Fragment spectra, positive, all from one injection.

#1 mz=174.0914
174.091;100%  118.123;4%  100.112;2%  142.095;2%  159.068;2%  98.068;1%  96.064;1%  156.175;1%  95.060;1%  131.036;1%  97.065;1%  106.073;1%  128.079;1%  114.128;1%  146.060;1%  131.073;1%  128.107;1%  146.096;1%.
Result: Ion formula probably C11H12NO+. tR 204 s.

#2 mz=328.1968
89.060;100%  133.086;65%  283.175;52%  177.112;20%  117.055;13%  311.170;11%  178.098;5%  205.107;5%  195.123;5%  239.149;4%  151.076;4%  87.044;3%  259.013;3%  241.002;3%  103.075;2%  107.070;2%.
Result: [M+NH4]+ of C13H26O8; best candidate, uncertain: O=COCCOCCOCCOCCOCCOCCO. tR 220 s.
Candidates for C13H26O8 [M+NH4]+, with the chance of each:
O=COCCOCCOCCOCCOCCOCCO 0.63
other 0.37
Peak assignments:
m/z 89.060 C4H9O2+
m/z 117.055 C5H9O3+
m/z 133.086 C6H13O3+
m/z 177.112 C8H17O4+
m/z 195.123 C8H19O5+
m/z 283.175 C12H27O7+ loss of CH3NO
m/z 311.170 C13H27O8+ loss of NH3

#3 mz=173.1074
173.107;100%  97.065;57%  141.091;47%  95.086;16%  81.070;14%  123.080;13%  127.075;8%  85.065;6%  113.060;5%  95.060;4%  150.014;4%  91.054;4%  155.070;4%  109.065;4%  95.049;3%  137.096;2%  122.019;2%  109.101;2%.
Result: Ion formula probably C11H13N2+. The call may need more than this one scan. tR 209 s.

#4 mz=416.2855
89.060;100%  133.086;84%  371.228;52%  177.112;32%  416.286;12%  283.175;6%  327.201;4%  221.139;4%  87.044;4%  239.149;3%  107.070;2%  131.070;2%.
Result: Ion C18H42NO9+, likely [M+NH4]+ of C18H38O9; structure open. Class: Organooxygen compounds. tR 212 s.
Candidates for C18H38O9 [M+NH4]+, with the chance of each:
3,6,9,12,15,18,21,24-octaoxahexacosan-1-ol, CCOCCOCCOCCOCCOCCOCCOCCOCCO 0.41
other 0.59
Peak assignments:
m/z 89.060 C4H9O2+
m/z 133.086 C6H13O3+
m/z 177.112 C8H17O4+
m/z 221.139 C10H21O5+
m/z 283.175 C12H27O7+
m/z 327.201 C14H31O8+ loss of C4H11NO
m/z 371.228 C16H35O9+ loss of C2H7N
m/z 416.286 precursor

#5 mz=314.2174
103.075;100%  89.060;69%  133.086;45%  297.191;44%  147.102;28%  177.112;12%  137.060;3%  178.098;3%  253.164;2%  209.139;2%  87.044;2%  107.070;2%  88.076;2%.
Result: [M+NH4]+ of C13H28O7, probably hexaethylene glycol monomethyl ether, COCCOCCOCCOCCOCCOCCO. Class: Organooxygen compounds. tR 215 s.
Candidates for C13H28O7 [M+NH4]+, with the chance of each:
hexaethylene glycol monomethyl ether, COCCOCCOCCOCCOCCOCCO 0.80
other 0.20
Peak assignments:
m/z 89.060 C4H9O2+
m/z 103.075 C5H11O2+ from *CCOCCOC
m/z 133.086 C6H13O3+
m/z 147.102 C7H15O3+ from *CCOCCOCCOC
m/z 297.191 C13H29O7+ loss of NH3

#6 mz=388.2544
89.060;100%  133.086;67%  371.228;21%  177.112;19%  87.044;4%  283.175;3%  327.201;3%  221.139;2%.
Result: [M+NH4]+ of C16H34O9; best candidate, uncertain: Octaethylene glycol, OCCOCCOCCOCCOCCOCCOCCOCCO. Class: Organooxygen compounds. tR 210 s.
Candidates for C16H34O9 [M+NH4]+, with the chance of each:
Octaethylene glycol, OCCOCCOCCOCCOCCOCCOCCOCCO 0.59
other 0.41
Peak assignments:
m/z 87.044 C4H7O2+
m/z 89.060 C4H9O2+
m/z 133.086 C6H13O3+
m/z 177.112 C8H17O4+
m/z 371.228 C16H35O9+ loss of NH3

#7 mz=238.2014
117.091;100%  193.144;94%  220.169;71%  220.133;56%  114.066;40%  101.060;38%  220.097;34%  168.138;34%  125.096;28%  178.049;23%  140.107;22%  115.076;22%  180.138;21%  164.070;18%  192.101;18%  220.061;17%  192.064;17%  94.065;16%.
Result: Ion formula probably C11H28NO4+. The call may need more than this one scan. tR 201 s.

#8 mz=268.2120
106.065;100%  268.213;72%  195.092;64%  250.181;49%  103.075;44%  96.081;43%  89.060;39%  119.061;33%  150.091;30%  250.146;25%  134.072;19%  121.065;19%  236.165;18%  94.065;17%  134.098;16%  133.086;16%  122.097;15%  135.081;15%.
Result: Composition C12H30NO5+; not identified further. Class: Organooxygen compounds. This scan alone may not settle the call. tR 220 s.
Peak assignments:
m/z 89.060 C4H9O2+
m/z 103.075 C5H11O2+
m/z 121.065 C8H9O+
m/z 133.086 C6H13O3+
m/z 135.081 C9H11O+
m/z 268.213 precursor

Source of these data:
Source given for the study: environmental samples
Acquired on: Q Exactive
Study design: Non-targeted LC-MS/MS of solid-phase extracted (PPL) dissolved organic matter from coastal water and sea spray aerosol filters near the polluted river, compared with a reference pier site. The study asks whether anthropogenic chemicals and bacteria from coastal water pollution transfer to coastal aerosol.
Sample metadata: material: aerosol filter extract
Title: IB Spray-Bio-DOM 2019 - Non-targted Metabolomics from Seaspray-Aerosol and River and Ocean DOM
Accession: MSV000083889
